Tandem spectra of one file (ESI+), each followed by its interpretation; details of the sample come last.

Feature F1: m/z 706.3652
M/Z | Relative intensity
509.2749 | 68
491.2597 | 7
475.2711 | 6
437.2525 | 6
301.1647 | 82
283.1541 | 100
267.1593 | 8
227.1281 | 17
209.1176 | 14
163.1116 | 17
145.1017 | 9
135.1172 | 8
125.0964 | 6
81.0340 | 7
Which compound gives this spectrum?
Ion C33H56NO15+, likely [M+NH4]+ of C33H52O15; structure open. Retention time: 6.5 min.
Peak assignments: 81.0340 C5H5O+; 125.0964 C8H13O+; 135.1172 C10H15+; 145.1017 C11H13+; 163.1116 C11H15O+; 209.1176 C12H17O3+; 227.1281 C12H19O4+; 267.1593 C15H23O4+; 283.1541 C15H23O5+; 301.1647 C15H25O6+; 509.2749 C27H41O9+

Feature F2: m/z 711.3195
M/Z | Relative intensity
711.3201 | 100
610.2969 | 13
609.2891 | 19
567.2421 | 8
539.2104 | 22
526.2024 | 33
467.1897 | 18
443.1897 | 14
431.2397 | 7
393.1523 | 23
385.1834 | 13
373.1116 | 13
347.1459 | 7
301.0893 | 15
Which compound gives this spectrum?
Ion C33H52NaO15+, likely [M+Na]+ of C33H52O15; structure open. Another ion of the same compound would help confirm this. Retention time: 6.4 min.
Peak assignments: 373.1116 C14H22NaO10+; 393.1523 C18H26NaO8+; 443.1897 C19H32NaO10+; 467.1897 C21H32NaO10+; 526.2024 C23H35NaO12+•; 539.2104 C24H36NaO12+; 567.2421 C26H40NaO12+; 609.2891 C29H46NaO12+; 610.2969 C29H47NaO12+•; 711.3201 precursor

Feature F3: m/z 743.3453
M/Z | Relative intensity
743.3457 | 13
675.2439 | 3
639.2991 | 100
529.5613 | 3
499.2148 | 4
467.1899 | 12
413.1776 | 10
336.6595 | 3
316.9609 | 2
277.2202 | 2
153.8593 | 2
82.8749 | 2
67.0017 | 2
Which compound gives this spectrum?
Best ion formula, uncertain: C34H56NaO16+. Retention time: 6.5 min.
Peak assignments: 467.1899 C21H32NaO10+; 639.2991 C30H48NaO13+; 743.3457 precursor

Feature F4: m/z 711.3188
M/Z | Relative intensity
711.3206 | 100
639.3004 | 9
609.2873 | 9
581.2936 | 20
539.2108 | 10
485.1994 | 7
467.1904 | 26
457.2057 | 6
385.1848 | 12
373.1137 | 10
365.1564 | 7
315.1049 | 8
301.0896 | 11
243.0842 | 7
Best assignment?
A weak lead: MGDG 24:5;O5, C33H52O15, [M+Na]+. Another ion of the same compound would help confirm this. Retention time: 6.4 min.
Peak assignments: 243.0842 C9H16NaO6+; 301.0896 C11H18NaO8+; 373.1137 C16H21O10+; 385.1848 C17H30NaO8+; 457.2057 C20H34NaO10+; 467.1904 C21H32NaO10+; 539.2108 C24H36NaO12+; 581.2936 C28H46NaO11+; 639.3004 C30H48NaO13+; 711.3206 precursor

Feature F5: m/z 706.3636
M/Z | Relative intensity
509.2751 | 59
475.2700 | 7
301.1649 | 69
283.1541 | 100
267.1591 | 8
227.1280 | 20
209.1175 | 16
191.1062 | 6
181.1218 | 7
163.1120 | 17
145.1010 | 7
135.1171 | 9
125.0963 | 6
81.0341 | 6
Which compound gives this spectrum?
Ion C33H56NO15+, likely [M+NH4]+ of C33H52O15; structure open. Retention time: 6.5 min.
Peak assignments: 81.0341 C5H5O+; 125.0963 C8H13O+; 135.1171 C10H15+; 145.1010 C11H13+; 163.1120 C11H15O+; 209.1175 C12H17O3+; 227.1280 C12H19O4+; 283.1541 C15H23O5+; 301.1649 C15H25O6+; 509.2751 C27H41O9+

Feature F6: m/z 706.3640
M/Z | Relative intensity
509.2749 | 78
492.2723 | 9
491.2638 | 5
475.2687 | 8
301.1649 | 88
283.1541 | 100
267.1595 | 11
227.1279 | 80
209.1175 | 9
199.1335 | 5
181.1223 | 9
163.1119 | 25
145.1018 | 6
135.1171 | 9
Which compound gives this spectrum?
Ion C33H56NO15+, likely [M+NH4]+ of C33H52O15; structure open. Retention time: 6.4 min.
Peak assignments: 135.1171 C10H15+; 145.1018 C11H13+; 163.1119 C11H15O+; 181.1223 C11H17O2+; 199.1335 C11H19O3+; 209.1175 C12H17O3+; 227.1279 C12H19O4+; 267.1595 C15H23O4+; 283.1541 C15H23O5+; 301.1649 C15H25O6+; 509.2749 C27H41O9+

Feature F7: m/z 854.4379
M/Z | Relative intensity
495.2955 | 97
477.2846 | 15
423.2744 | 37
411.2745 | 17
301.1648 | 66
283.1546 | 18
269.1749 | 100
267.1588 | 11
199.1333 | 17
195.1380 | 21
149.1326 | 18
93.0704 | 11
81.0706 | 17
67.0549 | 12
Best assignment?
Low-mass fragments fit 149.1326 C11H17+, 93.0704 C7H9+, 81.0706 C6H9+, 67.0549 C5H7+. Retention time: 6.4 min.

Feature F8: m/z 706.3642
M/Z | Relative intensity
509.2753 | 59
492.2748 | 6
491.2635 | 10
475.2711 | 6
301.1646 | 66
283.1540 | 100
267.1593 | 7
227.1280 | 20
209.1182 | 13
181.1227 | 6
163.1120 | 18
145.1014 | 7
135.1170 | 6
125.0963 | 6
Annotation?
Best ion formula, uncertain: C33H56NO15+. Retention time: 6.4 min.

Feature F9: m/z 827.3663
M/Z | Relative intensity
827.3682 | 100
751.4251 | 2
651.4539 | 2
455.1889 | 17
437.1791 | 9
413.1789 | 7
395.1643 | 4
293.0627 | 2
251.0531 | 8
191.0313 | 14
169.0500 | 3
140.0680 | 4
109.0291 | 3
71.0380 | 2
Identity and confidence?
Ion C38H60NaO18+, likely [M+Na]+ of C38H60O18; structure open. Retention time: 6.5 min.
Peak assignments: 109.0291 C6H5O2+; 169.0500 C8H9O4+; 191.0313 C8H8NaO4+; 251.0531 C10H12NaO6+; 413.1789 C18H30NaO9+; 437.1791 C20H30NaO9+; 827.3682 precursor

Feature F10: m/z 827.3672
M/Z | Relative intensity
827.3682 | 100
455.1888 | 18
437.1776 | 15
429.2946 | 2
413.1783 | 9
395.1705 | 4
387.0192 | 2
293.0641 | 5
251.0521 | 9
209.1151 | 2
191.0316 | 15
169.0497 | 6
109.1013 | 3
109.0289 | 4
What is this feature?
Ion C38H60NaO18+, likely [M+Na]+ of C38H60O18; structure open. Retention time: 6.4 min.
Peak assignments: 109.0289 C6H5O2+; 109.1013 C8H13+; 169.0497 C8H9O4+; 191.0316 C8H8NaO4+; 209.1151 C10H18NaO3+; 293.0641 C12H14NaO7+; 387.0192 C12H12NaO13+; 395.1705 C20H27O8+; 437.1776 C29H25O4+; 827.3682 precursor

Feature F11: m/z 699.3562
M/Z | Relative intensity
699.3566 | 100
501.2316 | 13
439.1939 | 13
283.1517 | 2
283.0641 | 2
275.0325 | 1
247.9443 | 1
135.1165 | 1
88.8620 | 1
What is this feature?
No confident match or formula. Retention time: 6.5 min.

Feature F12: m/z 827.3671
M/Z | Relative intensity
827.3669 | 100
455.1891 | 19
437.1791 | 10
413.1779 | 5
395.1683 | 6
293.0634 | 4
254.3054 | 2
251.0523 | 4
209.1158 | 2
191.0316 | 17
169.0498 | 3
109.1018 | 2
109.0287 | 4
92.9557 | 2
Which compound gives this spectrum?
Ion C38H60NaO18+, likely [M+Na]+ of C38H60O18; structure open. Retention time: 6.4 min.
Peak assignments: 109.0287 C6H5O2+; 109.1018 C8H13+; 169.0498 C8H9O4+; 191.0316 C8H8NaO4+; 209.1158 C10H18NaO3+; 293.0634 C12H14NaO7+; 395.1683 C18H28NaO8+; 437.1791 C20H30NaO9+; 455.1891 C20H32NaO10+; 827.3669 precursor

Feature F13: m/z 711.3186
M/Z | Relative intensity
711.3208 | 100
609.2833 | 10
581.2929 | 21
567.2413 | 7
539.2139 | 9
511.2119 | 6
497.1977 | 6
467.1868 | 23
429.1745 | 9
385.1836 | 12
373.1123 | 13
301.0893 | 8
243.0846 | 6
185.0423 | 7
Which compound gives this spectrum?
Best ion formula, uncertain: C33H52NaO15+. Another ion of the same compound would help confirm this. Retention time: 6.5 min.

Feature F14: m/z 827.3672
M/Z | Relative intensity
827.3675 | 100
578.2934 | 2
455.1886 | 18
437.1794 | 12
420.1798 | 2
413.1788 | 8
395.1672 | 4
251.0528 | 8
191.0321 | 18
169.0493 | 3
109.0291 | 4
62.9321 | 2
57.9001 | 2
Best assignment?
Ion C38H60NaO18+, likely [M+Na]+ of C38H60O18; structure open. Retention time: 6.4 min.
Peak assignments: 109.0291 C6H5O2+; 169.0493 C8H9O4+; 191.0321 C8H8NaO4+; 251.0528 C10H12NaO6+; 413.1788 C18H30NaO9+; 420.1798 C22H28O8+•; 437.1794 C20H30NaO9+; 827.3675 precursor

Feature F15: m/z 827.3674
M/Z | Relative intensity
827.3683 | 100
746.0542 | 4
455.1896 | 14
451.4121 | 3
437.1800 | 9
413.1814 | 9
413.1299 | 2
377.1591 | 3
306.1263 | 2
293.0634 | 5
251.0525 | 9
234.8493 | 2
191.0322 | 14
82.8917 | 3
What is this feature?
Ion C38H60NaO18+, likely [M+Na]+ of C38H60O18; structure open. Retention time: 6.5 min.
Peak assignments: 191.0322 C8H8NaO4+; 293.0634 C12H14NaO7+; 306.1263 C20H18O3+•; 377.1591 C18H26NaO7+; 413.1299 C15H25O13+; 413.1814 C20H29O9+; 437.1800 C20H30NaO9+; 455.1896 C20H32NaO10+; 827.3683 precursor

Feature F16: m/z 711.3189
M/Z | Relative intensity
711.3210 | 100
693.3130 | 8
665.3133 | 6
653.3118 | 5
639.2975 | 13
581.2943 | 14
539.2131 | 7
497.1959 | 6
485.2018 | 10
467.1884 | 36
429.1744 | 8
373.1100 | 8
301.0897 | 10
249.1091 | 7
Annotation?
Best ion formula, uncertain: C33H52NaO15+. Another ion of the same compound would help confirm this. Retention time: 6.4 min.

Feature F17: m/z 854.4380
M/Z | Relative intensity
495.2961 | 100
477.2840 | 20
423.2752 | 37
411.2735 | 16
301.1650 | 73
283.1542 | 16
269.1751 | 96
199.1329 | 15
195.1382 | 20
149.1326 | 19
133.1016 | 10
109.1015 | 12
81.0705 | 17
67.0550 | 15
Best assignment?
Low-mass fragments fit 149.1326 C11H17+, 133.1016 C10H13+, 109.1015 C8H13+, 81.0705 C6H9+. Retention time: 6.4 min.

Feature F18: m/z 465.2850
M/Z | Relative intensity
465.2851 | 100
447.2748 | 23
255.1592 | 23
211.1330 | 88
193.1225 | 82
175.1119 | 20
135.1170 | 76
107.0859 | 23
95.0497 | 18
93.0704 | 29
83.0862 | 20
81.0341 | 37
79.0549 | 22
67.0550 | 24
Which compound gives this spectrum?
Best ion formula, uncertain: C26H41O7+. Retention time: 6.5 min.
Peak assignments: 67.0550 C5H7+; 79.0549 C6H7+; 81.0341 C5H5O+; 83.0862 C6H11+; 93.0704 C7H9+; 95.0497 C6H7O+; 107.0859 C8H11+; 135.1170 C10H15+; 175.1119 C12H15O+; 193.1225 C12H17O2+; 211.1330 C12H19O3+; 255.1592 C14H23O4+; 447.2748 C26H39O6+; 465.2851 precursor

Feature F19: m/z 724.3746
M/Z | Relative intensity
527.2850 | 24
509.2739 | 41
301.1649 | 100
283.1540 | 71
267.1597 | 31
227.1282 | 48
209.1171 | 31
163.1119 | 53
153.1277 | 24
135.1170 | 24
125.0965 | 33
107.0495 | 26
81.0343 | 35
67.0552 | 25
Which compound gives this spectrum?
Ion C33H58NO16+, likely [M+NH4]+ of C33H54O16; structure open. Retention time: 6.4 min.
Peak assignments: 67.0552 C5H7+; 81.0343 C5H5O+; 107.0495 C7H7O+; 125.0965 C8H13O+; 135.1170 C10H15+; 153.1277 C10H17O+; 163.1119 C11H15O+; 209.1171 C12H17O3+; 227.1282 C12H19O4+; 267.1597 C15H23O4+; 301.1649 C15H25O6+

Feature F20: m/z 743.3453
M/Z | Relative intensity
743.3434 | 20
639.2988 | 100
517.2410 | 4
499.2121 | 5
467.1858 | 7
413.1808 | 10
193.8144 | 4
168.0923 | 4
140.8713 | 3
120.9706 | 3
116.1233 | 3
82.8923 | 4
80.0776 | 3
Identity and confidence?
Best ion formula, uncertain: C34H56NaO16+. Retention time: 6.4 min.

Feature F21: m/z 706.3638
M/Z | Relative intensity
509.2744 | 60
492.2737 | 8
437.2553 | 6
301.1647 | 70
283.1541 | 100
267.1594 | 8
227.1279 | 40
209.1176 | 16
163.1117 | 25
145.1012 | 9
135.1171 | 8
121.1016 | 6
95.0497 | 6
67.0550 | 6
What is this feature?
A weak lead: MGDG 24:5;O5, C33H52O15, [M+NH4]+. Retention time: 6.4 min.
Peak assignments: 67.0550 C5H7+; 95.0497 C6H7O+; 121.1016 C9H13+; 135.1171 C10H15+; 145.1012 C11H13+; 163.1117 C11H15O+; 209.1176 C12H17O3+; 227.1279 C12H19O4+; 267.1594 C15H23O4+; 283.1541 C15H23O5+; 301.1647 C15H25O6+; 437.2553 C24H37O7+

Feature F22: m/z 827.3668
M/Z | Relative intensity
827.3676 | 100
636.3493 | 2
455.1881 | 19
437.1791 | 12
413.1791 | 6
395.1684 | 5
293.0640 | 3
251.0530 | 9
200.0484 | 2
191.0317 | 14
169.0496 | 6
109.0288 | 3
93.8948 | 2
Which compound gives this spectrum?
Ion C38H60NaO18+, likely [M+Na]+ of C38H60O18; structure open. Retention time: 6.5 min.
Peak assignments: 109.0288 C6H5O2+; 169.0496 C8H9O4+; 191.0317 C8H8NaO4+; 251.0530 C10H12NaO6+; 293.0640 C12H14NaO7+; 395.1684 C18H28NaO8+; 413.1791 C18H30NaO9+; 437.1791 C20H30NaO9+; 636.3493 C32H53NaO11+•; 827.3676 precursor

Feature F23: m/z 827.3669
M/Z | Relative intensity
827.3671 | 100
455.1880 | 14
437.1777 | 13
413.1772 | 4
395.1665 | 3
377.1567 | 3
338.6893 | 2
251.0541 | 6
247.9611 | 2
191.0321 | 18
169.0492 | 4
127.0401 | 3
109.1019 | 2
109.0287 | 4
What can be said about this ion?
Ion C38H60NaO18+, likely [M+Na]+ of C38H60O18; structure open. Retention time: 6.5 min.
Peak assignments: 109.0287 C6H5O2+; 109.1019 C8H13+; 127.0401 C6H7O3+; 169.0492 C8H9O4+; 191.0321 C8H8NaO4+; 251.0541 C10H12NaO6+; 395.1665 C27H23O3+; 413.1772 C27H25O4+; 437.1777 C29H25O4+; 827.3671 precursor

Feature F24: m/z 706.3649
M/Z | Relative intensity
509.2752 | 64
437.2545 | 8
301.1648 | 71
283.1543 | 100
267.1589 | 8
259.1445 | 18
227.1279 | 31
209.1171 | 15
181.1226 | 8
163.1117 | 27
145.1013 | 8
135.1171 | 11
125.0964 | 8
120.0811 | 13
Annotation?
A weak lead: MGDG 24:5;O5, C33H52O15, [M+NH4]+. Retention time: 6.5 min.
Peak assignments: 125.0964 C8H13O+; 135.1171 C10H15+; 145.1013 C11H13+; 163.1117 C11H15O+; 181.1226 C11H17O2+; 209.1171 C12H17O3+; 227.1279 C12H19O4+; 283.1543 C15H23O5+; 301.1648 C15H25O6+; 437.2545 C24H37O7+; 509.2752 C27H41O9+

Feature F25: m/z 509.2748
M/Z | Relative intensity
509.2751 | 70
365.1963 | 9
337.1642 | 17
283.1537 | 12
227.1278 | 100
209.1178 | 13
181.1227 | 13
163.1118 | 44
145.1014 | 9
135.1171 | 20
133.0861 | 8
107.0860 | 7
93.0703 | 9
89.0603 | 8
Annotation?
Best ion formula, uncertain: C27H41O9+. Retention time: 6.4 min.
Peak assignments: 89.0603 C4H9O2+; 93.0703 C7H9+; 107.0860 C8H11+; 133.0861 C6H13O3+; 135.1171 C10H15+; 145.1014 C11H13+; 163.1118 C11H15O+; 181.1227 C11H17O2+; 209.1178 C12H17O3+; 227.1278 C12H19O4+; 365.1963 C20H29O6+; 509.2751 precursor

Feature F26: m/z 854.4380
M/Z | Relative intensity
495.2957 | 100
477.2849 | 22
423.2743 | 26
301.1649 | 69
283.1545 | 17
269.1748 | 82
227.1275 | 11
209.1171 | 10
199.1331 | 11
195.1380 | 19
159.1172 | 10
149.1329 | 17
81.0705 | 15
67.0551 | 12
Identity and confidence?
Low-mass fragments fit 159.1172 C12H15+, 149.1329 C11H17+, 81.0705 C6H9+. Retention time: 6.4 min.

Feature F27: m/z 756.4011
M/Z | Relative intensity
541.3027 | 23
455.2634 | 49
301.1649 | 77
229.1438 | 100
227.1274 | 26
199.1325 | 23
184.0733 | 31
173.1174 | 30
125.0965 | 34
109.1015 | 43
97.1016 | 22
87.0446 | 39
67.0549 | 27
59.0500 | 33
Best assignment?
Low-mass fragments fit 173.1174 C9H17O3+, 125.0965 C8H13O+, 109.1015 C8H13+, 97.1016 C7H13+, 87.0446 C4H7O2+, 67.0549 C5H7+. Candidate ion formulas, none certain: C47H54N3O6+ 0.10. Retention time: 6.5 min.

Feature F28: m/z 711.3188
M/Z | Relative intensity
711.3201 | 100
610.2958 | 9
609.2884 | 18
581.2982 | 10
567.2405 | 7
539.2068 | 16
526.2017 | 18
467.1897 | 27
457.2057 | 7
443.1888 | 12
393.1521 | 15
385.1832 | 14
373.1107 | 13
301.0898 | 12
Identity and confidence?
Best ion formula, uncertain: C33H52NaO15+. Another ion of the same compound would help confirm this. Retention time: 6.4 min.

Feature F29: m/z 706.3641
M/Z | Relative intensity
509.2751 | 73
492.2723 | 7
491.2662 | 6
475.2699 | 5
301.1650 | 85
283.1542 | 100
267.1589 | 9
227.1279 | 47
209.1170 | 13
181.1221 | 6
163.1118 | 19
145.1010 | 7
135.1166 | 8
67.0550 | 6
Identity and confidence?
Ion C33H56NO15+, likely [M+NH4]+ of C33H52O15; structure open. Retention time: 6.5 min.
Peak assignments: 67.0550 C5H7+; 135.1166 C10H15+; 145.1010 C11H13+; 163.1118 C11H15O+; 181.1221 C11H17O2+; 209.1170 C12H17O3+; 227.1279 C12H19O4+; 283.1542 C15H23O5+; 301.1650 C15H25O6+; 509.2751 C27H41O9+

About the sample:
Source: Cercis canadensis
Acquired on: Orbitrap Fusion
Sample: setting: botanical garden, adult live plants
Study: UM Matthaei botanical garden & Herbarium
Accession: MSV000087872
